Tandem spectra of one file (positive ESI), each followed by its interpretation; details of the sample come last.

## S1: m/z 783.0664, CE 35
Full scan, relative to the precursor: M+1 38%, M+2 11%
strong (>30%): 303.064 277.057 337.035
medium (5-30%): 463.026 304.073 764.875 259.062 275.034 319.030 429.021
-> Ion formula probably C34H23O22+. This scan alone may not settle the call. (p = 0.86). Eluted at 1167 s.
Fragment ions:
- 259.062 C14H11O5+
- 303.064 C19H11O4+
- 319.030 C11H11O11+

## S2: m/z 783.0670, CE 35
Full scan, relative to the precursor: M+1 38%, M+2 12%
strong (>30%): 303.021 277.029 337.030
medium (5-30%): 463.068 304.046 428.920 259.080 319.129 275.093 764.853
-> Ion formula probably C34H23O22+. This scan alone may not settle the call. Eluted at 1163 s.

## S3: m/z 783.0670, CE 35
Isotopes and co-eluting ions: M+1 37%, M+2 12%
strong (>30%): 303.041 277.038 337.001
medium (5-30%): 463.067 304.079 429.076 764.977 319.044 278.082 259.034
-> Ion formula probably C34H23O22+. This scan alone may not settle the call. Eluted at 1172 s.

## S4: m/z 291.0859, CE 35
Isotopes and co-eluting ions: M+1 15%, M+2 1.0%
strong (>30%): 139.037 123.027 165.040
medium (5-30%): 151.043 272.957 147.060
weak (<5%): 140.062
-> Ion formula probably C15H15O6+. This scan alone may not settle the call. Much of the strong signal is not assigned to this ion. Eluted at 1145 s.

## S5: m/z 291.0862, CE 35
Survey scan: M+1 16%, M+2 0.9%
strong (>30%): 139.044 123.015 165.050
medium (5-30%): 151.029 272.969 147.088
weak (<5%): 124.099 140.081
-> Ion formula probably C15H15O6+. This scan alone may not settle the call. Much of the strong signal is not assigned to this ion. Eluted at 1146 s.

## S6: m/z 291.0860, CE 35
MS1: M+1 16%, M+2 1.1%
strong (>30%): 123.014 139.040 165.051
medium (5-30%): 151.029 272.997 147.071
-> Ion formula probably C15H15O6+. This scan alone may not settle the call. Much of the strong signal is not assigned to this ion. Eluted at 1143 s.

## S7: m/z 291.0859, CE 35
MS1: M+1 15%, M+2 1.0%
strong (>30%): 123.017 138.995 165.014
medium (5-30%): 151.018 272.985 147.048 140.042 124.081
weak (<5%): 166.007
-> Ion formula probably C15H15O6+. This scan alone may not settle the call. Much of the strong signal is not assigned to this ion. Eluted at 1145 s.

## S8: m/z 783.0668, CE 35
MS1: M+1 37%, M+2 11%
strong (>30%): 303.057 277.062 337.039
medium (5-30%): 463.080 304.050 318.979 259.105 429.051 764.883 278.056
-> Ion formula probably C34H23O22+. This scan alone may not settle the call. Eluted at 1170 s.

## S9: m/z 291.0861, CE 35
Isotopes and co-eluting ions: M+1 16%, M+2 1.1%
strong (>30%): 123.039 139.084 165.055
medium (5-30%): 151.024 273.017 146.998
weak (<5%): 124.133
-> Ion formula probably C15H15O6+. This scan alone may not settle the call. Much of the strong signal is not assigned to this ion. Eluted at 1150 s.

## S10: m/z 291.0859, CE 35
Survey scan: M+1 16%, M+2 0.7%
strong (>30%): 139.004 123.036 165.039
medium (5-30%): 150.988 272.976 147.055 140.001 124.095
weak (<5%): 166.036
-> Ion formula probably C15H15O6+. This scan alone may not settle the call. (p = 0.90). Eluted at 1148 s.
Ranked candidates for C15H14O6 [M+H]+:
- 0.13 epicatechin, Oc1cc(O)c2c(c1)OC(c1ccc(O)c(O)c1)C(O)C2
- 0.87 not listed
Fragment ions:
- 165.039 C5H9O6+

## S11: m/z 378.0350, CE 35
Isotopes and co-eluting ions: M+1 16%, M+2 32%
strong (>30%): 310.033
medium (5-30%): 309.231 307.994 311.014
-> Reads as inorganic or metal-containing ion. This scan alone may not settle the call. (p = 0.78). Eluted at 1159 s.

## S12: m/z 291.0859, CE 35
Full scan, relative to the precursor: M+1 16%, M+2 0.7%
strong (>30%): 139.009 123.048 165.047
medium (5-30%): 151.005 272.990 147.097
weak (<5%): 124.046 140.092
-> Ion formula probably C15H15O6+. This scan alone may not settle the call. Much of the strong signal is not assigned to this ion. Eluted at 1148 s.

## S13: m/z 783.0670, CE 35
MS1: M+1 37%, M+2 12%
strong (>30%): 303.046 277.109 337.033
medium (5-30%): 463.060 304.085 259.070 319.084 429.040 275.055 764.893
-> Ion formula probably C34H23O22+. This scan alone may not settle the call. (p = 0.81). Eluted at 1172 s.
Fragment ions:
- 275.055 C14H11O6+

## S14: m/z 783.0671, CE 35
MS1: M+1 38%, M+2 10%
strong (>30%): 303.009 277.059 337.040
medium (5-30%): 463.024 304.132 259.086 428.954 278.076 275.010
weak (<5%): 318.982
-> Ion formula probably C34H23O22+. This scan alone may not settle the call. Eluted at 1173 s.

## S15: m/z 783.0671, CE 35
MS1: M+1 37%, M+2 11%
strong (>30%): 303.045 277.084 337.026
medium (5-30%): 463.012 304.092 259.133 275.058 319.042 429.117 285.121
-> Ion formula probably C34H23O22+. This scan alone may not settle the call. (p = 0.81). Eluted at 1165 s.
Fragment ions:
- 275.058 C14H11O6+
- 277.084 C18H13O3+

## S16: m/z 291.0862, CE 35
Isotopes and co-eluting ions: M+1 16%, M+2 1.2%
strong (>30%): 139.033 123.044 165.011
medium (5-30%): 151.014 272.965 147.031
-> Ion formula probably C15H15O6+. Much of the strong signal is not assigned to this ion. Eluted at 1151 s.

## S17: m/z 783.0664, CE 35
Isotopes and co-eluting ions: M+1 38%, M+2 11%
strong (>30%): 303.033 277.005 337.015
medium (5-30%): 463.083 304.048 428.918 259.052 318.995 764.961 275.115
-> Ion formula probably C34H23O22+. This scan alone may not settle the call. (p = 0.80). Eluted at 1167 s.
Fragment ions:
- 303.033 C11H11O10+
- 318.995 C10H7O12+

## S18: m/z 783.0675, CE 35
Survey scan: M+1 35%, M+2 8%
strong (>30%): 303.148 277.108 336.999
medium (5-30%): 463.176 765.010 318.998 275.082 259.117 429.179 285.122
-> Ion formula probably C34H23O22+. This scan alone may not settle the call. Much of the strong signal is not assigned to this ion. Eluted at 1159 s.

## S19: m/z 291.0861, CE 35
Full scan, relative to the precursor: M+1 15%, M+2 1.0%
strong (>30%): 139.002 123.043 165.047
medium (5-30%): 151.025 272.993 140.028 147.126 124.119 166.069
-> Ion formula probably C15H15O6+. This scan alone may not settle the call. (p = 0.77). Eluted at 1142 s.
Ranked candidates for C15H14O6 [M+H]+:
- 0.11 epicatechin, Oc1cc(O)c2c(c1)OC(c1ccc(O)c(O)c1)C(O)C2
- 0.89 not listed
Fragment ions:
- 123.043 C7H7O2+
- 151.025 C4H7O6+

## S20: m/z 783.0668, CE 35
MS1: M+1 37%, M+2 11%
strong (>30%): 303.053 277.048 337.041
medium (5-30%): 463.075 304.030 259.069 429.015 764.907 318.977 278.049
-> Ion formula probably C34H23O22+. This scan alone may not settle the call. Eluted at 1171 s.

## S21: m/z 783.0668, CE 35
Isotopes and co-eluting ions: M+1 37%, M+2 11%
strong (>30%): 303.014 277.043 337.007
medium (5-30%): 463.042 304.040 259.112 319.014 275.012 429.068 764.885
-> Ion formula probably C34H23O22+. (p = 0.66). Eluted at 1170 s.
Fragment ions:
- 259.112 C19H15O+
- 337.007 C10H9O13+

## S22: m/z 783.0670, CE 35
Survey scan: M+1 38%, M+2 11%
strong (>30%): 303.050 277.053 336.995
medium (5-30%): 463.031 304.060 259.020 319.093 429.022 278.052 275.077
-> Ion formula probably C34H23O22+. This scan alone may not settle the call. (p = 0.81). Eluted at 1169 s.
Fragment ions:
- 303.050 C15H11O7+

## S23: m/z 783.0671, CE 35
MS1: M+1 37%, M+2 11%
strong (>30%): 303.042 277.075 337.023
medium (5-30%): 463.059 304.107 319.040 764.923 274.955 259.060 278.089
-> Ion formula probably C34H23O22+. This scan alone may not settle the call. (p = 0.81). Eluted at 1165 s.
Fragment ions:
- 259.060 C14H11O5+

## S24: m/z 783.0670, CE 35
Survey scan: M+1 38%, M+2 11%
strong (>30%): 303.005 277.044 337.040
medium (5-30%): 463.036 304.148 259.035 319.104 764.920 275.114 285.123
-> Ion formula probably C34H23O22+. This scan alone may not settle the call. Eluted at 1168 s.

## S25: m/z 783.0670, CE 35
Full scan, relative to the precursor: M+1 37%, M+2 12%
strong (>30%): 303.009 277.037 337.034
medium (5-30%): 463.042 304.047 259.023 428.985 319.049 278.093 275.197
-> The ion is C34H23O22+. Much of the strong signal is not assigned to this ion. Eluted at 1172 s.

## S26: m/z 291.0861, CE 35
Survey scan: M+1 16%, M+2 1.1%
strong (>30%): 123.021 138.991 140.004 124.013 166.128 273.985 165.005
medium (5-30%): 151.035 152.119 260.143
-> Ion formula probably C15H15O6+. This scan alone may not settle the call. Much of the strong signal is not assigned to this ion. Eluted at 1150 s.

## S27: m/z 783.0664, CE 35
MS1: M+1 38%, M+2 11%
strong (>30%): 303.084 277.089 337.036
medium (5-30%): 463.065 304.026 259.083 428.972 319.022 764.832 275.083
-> Ion formula probably C34H23O22+. This scan alone may not settle the call. Eluted at 1166 s.

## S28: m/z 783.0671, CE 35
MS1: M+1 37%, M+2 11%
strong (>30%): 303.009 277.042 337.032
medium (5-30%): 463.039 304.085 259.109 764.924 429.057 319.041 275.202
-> Ion formula probably C34H23O22+. This scan alone may not settle the call. Much of the strong signal is not assigned to this ion. Eluted at 1165 s.

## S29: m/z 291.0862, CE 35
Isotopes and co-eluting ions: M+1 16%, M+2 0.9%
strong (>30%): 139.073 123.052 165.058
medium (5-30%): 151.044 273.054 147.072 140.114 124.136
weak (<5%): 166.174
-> Ion formula probably C15H15O6+. This scan alone may not settle the call. Much of the strong signal is not assigned to this ion. Eluted at 1147 s.

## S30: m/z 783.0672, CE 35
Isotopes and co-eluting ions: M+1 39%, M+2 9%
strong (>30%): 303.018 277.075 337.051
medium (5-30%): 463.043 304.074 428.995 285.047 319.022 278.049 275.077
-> Ion formula probably C34H23O22+. Eluted at 1162 s.

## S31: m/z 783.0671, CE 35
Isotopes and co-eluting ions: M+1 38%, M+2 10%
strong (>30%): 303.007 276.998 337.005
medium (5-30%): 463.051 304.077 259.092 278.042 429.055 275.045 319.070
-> Ion formula probably C34H23O22+. This scan alone may not settle the call. Eluted at 1173 s.

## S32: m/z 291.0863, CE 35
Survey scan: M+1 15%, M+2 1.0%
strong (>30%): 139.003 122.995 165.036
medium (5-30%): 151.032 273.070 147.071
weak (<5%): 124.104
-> Ion formula probably C15H15O6+. This scan alone may not settle the call. Much of the strong signal is not assigned to this ion. Eluted at 1153 s.

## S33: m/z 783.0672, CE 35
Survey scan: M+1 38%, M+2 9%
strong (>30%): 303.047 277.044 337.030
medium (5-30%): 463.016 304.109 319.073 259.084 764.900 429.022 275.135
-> Ion formula probably C34H23O22+. This scan alone may not settle the call. (p = 0.86). Eluted at 1160 s.
Fragment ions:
- 303.047 C15H11O7+

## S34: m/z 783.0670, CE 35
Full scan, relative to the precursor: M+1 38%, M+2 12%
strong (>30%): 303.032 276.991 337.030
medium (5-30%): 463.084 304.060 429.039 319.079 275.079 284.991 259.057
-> Ion formula probably C34H23O22+. This scan alone may not settle the call. (p = 0.86). Eluted at 1163 s.
Fragment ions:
- 303.032 C11H11O10+

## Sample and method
Listed for the study as a whole: Jatropha curcas, blank sample
Acquired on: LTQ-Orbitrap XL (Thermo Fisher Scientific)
Sample: isolate: KDRI2022_SE15_JC0001; organism: Jatropha curcas; dev stage: stage 1 (female flower-buds); tissue: fruit
Study: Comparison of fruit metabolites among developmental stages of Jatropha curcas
